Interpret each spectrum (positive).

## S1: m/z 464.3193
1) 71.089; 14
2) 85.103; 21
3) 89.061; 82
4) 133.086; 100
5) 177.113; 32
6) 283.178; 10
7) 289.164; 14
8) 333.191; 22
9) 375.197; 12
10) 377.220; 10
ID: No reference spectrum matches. No formula scored well. By mass alone: 89.061 C4H9O2+, 85.103 C6H13+. Commonly read as 89.061 (polyethylene glycol unit), though other structures fit. It comes off at 7.3 min.

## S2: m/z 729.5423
1) 89.061; 42 (C4H9O2+)
2) 117.092; 9 (C6H13O2+)
3) 127.148; 6 (C9H19+)
4) 133.086; 100 (C6H13O3+)
5) 177.114; 44 (C8H17O4+)
6) 183.212; 11 (C13H27+)
7) 221.141; 13 (C10H21O5+)
8) 271.265; 6 (C17H35O2+)
9) 726.481; 6
10) 729.537; 6 (C37H77O13+ (precursor))
ID: Ion formula probably C37H77O13+. Another ion of the same compound would help confirm this. (p = 0.76). It comes off at 7.4 min.

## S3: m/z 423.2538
1) 134.985; 9 (C3H4O4P+)
2) 152.996; 40 (C3H6O5P+)
3) 162.980; 30 (C4H4O5P+)
4) 163.983; 1
5) 180.991; 100 (C4H6O6P+)
6) 181.994; 4
7) 199.001; 16
8) 237.053; 5 (C8H14O6P+)
9) 255.065; 1
10) 311.128; 1
ID: [M+H]+ of C20H39O7P; best candidate, uncertain: dibutyl 2-dibutoxyphosphorylbutanedioate, CCCCOC(=O)CC(C(=O)OCCCC)P(=O)(OCCCC)OCCCC. This scan alone may not settle the call. (p = 0.54). It comes off at 7.4 min.
Chance of each structure for C20H39O7P [M+H]+: dibutyl 2-dibutoxyphosphorylbutanedioate, CCCCOC(=O)CC(C(=O)OCCCC)P(=O)(OCCCC)OCCCC: 0.54; none of these: 0.46

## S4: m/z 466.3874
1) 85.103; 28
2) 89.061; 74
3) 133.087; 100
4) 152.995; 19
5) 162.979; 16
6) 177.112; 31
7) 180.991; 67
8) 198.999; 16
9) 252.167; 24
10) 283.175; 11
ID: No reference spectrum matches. No formula scored well. By mass alone: 89.061 C4H9O2+, 85.103 C6H13+. Commonly read as 89.061 (polyethylene glycol unit), though other structures fit. It comes off at 7.5 min.

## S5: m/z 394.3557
1) 85.103; 20 (C6H13+)
2) 89.061; 64
3) 133.088; 100
4) 151.095; 31 (C6H15O4+)
5) 157.099; 18
6) 177.113; 21
7) 195.123; 57 (C8H19O5+)
8) 377.333; 14
9) 391.759; 19
ID: Tentatively 2-[2-[2-(2-tridecoxyethoxy)ethoxy]ethoxy]ethanol, CCCCCCCCCCCCCOCCOCCOCCOCCO or a related isomer (C21H44O5, [M+NH4]+). Likely class: Organooxygen compounds. This scan alone may not settle the call. (p = 0.58). It comes off at 7.6 min.
Chance of each structure for C21H44O5 [M+NH4]+: 2-[2-[2-(2-tridecoxyethoxy)ethoxy]ethoxy]ethanol, CCCCCCCCCCCCCOCCOCCOCCOCCO: 0.58; none of these: 0.42

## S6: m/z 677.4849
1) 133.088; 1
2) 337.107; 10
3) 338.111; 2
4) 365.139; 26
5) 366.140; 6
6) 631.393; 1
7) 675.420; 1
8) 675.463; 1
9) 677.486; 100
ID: Ion formula probably C34H70NaO11+. Another ion of the same compound would help confirm this. It comes off at 7.8 min.

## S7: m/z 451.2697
1) 135.115; 4
2) 175.114; 3 (C12H15O+)
3) 205.161; 3 (C14H21O+)
4) 233.149; 5 (C13H22NaO2+)
5) 395.205; 11 (C19H32NaO7+ (loss of C4H8))
6) 449.263; 4
7) 451.269; 100
ID: Ion formula probably C23H40NaO7+. Another ion of the same compound would help confirm this. (p = 0.54). It comes off at 7.8 min.

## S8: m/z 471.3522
1) 95.085; 12 (C7H11+)
2) 213.118; 10
3) 383.329; 17 (C27H43O+ (loss of C3H4O3))
4) 409.326; 10
5) 425.343; 25 (C29H45O2+ (loss of CH2O2))
6) 453.337; 100 (C30H45O3+ (loss of H2O))
7) 454.340; 19
8) 469.327; 21
ID: C30H47O4+; most likely C30H46O4 as [M+H]+. No structure assigned. (p = 0.81). It comes off at 7.9 min.
Chance of each structure for C30H46O4 [M+H]+: CC1(C)CCC2(C)CCC3(C)C(=CC4OC(=O)CC5(C)C(C(C)(C)C(=O)O)CCC3(C)C45)C2C1: 0.09; enoxolone, CC1(C(=O)O)CCC2(C)CCC3(C)C(=CC(=O)C4C5(C)CCC(O)C(C)(C)C5CCC43C)C2C1: 0.04; none of these: 0.87

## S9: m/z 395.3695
1) 105.070; 23 (C8H9+)
2) 109.101; 23 (C8H13+)
3) 131.085; 29 (C10H11+)
4) 133.102; 57 (C10H13+)
5) 145.101; 100 (C11H13+)
6) 147.117; 52 (C11H15+)
7) 157.101; 27 (C12H13+)
8) 159.117; 76 (C12H15+)
9) 173.133; 33 (C13H17+)
10) 395.370; 73 (C29H47+ (precursor))
ID: Ion formula probably C29H47+. Likely class: Steroids and steroid derivatives. (p = 0.88). It comes off at 7.9 min.
Chance of each structure: Ikshusterol, CCC(CCC(C)C1CCC2C3C(O)C=C4CC(O)CCC4(C)C3CCC12C)C(C)C as [M+H-2H2O]+: 0.19; Stigmast-4-ene-3,6-diol, CCC(CCC(C)C1CCC2C3CC(O)C4=CC(O)CCC4(C)C3CCC12C)C(C)C as [M+H-2H2O]+: 0.04; CCC(CCC(C)C1CCC2C3C=CC4=CC=CCC4(C)C3CCC12C)C(C)C as [M+H]+: 0.04; none of these: 0.73

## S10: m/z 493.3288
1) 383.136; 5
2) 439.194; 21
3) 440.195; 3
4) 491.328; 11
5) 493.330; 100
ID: The ion is C30H46NaO4+. Another ion of the same compound would help confirm this. It comes off at 8.0 min.

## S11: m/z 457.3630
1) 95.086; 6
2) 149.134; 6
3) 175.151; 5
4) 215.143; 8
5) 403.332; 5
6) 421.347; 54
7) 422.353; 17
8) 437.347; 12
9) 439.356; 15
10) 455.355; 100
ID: Ion formula probably C30H47O3+. The selected precursor is its M+2 isotope peak. (p = 0.68). It comes off at 8.0 min.

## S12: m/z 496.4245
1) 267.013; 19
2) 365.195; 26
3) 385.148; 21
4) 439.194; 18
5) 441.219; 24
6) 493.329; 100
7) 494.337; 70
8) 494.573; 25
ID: Ion formula probably C26H58NO7+. This scan alone may not settle the call. Some main peaks are unassigned, so the spectrum may be mixed. It comes off at 8.1 min.

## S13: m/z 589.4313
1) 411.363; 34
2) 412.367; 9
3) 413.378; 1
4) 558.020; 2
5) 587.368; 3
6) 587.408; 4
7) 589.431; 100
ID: Ion formula probably C30H62NaO9+. Another ion of the same compound would help confirm this. (p = 0.63). It comes off at 8.1 min.

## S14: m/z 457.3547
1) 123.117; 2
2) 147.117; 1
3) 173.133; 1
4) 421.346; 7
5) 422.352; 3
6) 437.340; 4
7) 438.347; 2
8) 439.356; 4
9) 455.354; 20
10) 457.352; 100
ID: Ion formula probably C30H47O3+. The selected precursor is its M+2 isotope peak. (p = 0.64). It comes off at 8.1 min.

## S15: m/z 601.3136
1) 179.068; 13 (C8H12NaO3+)
2) 259.035; 17
3) 315.097; 43
4) 316.102; 5
5) 471.177; 10 (C20H33NaO9P+)
6) 499.244; 10
7) 527.239; 17 (C24H41NaO9P+ (loss of C4H10O))
8) 545.251; 16 (C24H43NaO10P+ (loss of C4H8))
9) 546.252; 5
10) 601.314; 100 (C28H51NaO10P+ (precursor))
ID: C28H51NaO10P+; most likely C28H51O10P as [M+Na]+. No structure assigned. This scan alone may not settle the call. (p = 0.78). It comes off at 8.2 min.

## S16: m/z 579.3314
1) 180.990; 45 (C4H6O6P+)
2) 199.002; 8
3) 216.990; 8 (C7H6O6P+)
4) 219.005; 8 (C7H8O6P+)
5) 235.001; 37
6) 237.052; 11 (C8H14O6P+)
7) 244.986; 22 (C8H6O7P+)
8) 262.995; 100
9) 263.998; 8
10) 319.059; 14
ID: C28H52O10P+; most likely C28H51O10P as [M+H]+. No structure assigned. This scan alone may not settle the call. (p = 0.77). It comes off at 8.2 min.
Chance of each structure for C28H51O10P [M+H]+: CCCCOC(=O)CC(C(=O)OCCCC)P(=O)(OCCCC)C(CC(=O)OCCCC)C(=O)OCCCC (in silico): 0.13; none of these: 0.87

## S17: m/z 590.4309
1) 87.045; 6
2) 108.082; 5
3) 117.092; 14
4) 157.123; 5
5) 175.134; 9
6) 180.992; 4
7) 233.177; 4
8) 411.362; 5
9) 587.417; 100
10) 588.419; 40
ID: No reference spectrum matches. No formula scored well. By mass alone: 108.082 C7H10N+, 87.045 C4H7O2+. It comes off at 8.4 min.

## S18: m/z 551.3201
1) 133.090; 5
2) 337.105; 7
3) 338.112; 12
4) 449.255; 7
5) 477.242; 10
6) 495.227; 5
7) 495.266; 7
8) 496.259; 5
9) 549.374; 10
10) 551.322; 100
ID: Ion formula probably C28H48NaO9+. Another ion of the same compound would help confirm this. It comes off at 8.4 min.

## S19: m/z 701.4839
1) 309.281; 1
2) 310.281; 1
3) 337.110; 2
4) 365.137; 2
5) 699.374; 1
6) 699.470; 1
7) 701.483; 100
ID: Ion formula probably C36H70NaO11+. This scan alone may not settle the call. It comes off at 8.4 min.

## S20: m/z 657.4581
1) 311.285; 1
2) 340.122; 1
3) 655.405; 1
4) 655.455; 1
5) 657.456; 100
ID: Ion formula probably C34H66NaO10+. This scan alone may not settle the call. It comes off at 8.5 min.

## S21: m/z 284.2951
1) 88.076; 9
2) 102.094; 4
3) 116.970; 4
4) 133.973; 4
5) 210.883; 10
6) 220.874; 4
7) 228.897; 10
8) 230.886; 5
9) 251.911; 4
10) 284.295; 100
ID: Ion formula probably C18H38NO+. It comes off at 8.5 min.

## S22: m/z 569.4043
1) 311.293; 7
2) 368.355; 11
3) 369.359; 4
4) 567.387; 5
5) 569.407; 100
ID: The ion is C30H58NaO8+. Another ion of the same compound would help confirm this. It comes off at 8.5 min.

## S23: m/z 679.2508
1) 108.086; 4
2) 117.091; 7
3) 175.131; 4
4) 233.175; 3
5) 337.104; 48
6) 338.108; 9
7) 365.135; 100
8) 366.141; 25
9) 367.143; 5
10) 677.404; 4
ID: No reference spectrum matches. Tentative formulas, best first: C40H39O10+ 0.10. It comes off at 8.9 min.

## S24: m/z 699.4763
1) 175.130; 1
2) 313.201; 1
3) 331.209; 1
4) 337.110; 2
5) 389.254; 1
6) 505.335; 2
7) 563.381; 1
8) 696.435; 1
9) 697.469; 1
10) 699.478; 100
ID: Ion formula probably C38H69NO8P+. The selected precursor is its M+1 isotope peak. It comes off at 9.0 min.

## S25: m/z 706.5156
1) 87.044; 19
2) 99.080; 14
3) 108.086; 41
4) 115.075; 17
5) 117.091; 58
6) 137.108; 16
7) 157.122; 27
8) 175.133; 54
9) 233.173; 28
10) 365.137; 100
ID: Ion formula probably C41H73NO6P+. Another ion of the same compound would help confirm this. It comes off at 9.2 min.

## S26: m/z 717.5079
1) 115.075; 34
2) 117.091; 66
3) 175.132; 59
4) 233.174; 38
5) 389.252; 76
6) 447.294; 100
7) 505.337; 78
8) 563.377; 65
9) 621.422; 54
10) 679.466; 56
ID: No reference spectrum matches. Tentative formulas, best first: C39H74O9P+ 0.34; C46H69O6+ 0.20. It comes off at 9.2 min.

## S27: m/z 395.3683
1) 81.071; 24 (C6H9+)
2) 123.117; 19 (C9H15+)
3) 131.086; 24 (C10H11+)
4) 133.101; 32 (C10H13+)
5) 145.100; 100 (C11H13+)
6) 147.117; 48 (C11H15+)
7) 159.116; 68 (C12H15+)
8) 161.133; 21 (C12H17+)
9) 173.132; 25 (C13H17+)
10) 395.368; 65 (C29H47+ (precursor))
ID: Ion formula probably C29H47+. Likely class: Steroids and steroid derivatives. (p = 0.88). It comes off at 9.2 min.
Chance of each structure: Ikshusterol, CCC(CCC(C)C1CCC2C3C(O)C=C4CC(O)CCC4(C)C3CCC12C)C(C)C as [M+H-2H2O]+: 0.19; Stigmast-4-ene-3,6-diol, CCC(CCC(C)C1CCC2C3CC(O)C4=CC(O)CCC4(C)C3CCC12C)C(C)C as [M+H-2H2O]+: 0.04; CCC(CCC(C)C1CCC2C3C=CC4=CC=CCC4(C)C3CCC12C)C(C)C as [M+H]+: 0.04; none of these: 0.73

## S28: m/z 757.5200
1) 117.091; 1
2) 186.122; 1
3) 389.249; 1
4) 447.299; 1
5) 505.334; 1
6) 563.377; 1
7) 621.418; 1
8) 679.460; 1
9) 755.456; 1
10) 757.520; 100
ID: Ion formula probably C42H75N2NaO6P+. Another ion of the same compound would help confirm this. It comes off at 9.4 min.

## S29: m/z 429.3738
1) 81.071; 6 (C6H9+)
2) 109.102; 6 (C8H13+)
3) 135.117; 8 (C10H15+)
4) 147.116; 7 (C11H15+)
5) 159.117; 8 (C12H15+)
6) 175.111; 18 (C12H15O+)
7) 393.353; 12 (C29H45+ (loss of 2 H2O))
8) 411.363; 24 (C29H47O+ (loss of H2O))
9) 412.365; 10
10) 429.374; 100 (C29H49O2+ (precursor))
ID: Tentatively CCC(CCC(C)C1CCC2C3C(=O)C=C4CC(O)CCC4(C)C3CCC12C)C(C)C or a related isomer (C29H48O2, [M+H]+). Likely class: Steroids and steroid derivatives. (p = 0.50). It comes off at 9.4 min.
Chance of each structure for C29H48O2 [M+H]+: CCC(CCC(C)C1CCC2C3C(=O)C=C4CC(O)CCC4(C)C3CCC12C)C(C)C: 0.24; 6alpha-hydroxystigmast-4-en-3-one, CCC(CCC(C)C1CCC2C3CC(O)C4=CC(=O)CCC4(C)C3CCC12C)C(C)C: 0.10; CCC(CCC(C)C1CCC2C3C(C=O)=C4CC(O)CCC4(C)C3CCC12C)C(C)C: 0.05; none of these: 0.61

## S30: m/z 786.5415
1) 117.090; 1 (C6H13O2+)
2) 186.124; 2 (C11H17NNa+)
3) 389.250; 1
4) 447.295; 2
5) 505.340; 1
6) 563.380; 1
7) 621.421; 1
8) 679.466; 2
9) 737.497; 1
10) 786.540; 100 (C44H78NNaO7P+ (precursor))
ID: Ion formula probably C44H78NNaO7P+. Another ion of the same compound would help confirm this. (p = 0.75). It comes off at 9.6 min.

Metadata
Source: Homo sapiens
Instrument: maXis
Preparation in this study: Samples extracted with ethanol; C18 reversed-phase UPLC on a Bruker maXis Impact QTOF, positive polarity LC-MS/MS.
Method: C18 RP-UPLC maXis Impact positive mode
Clinical group: healthy late preterm infant
Material: skin swab
Accession: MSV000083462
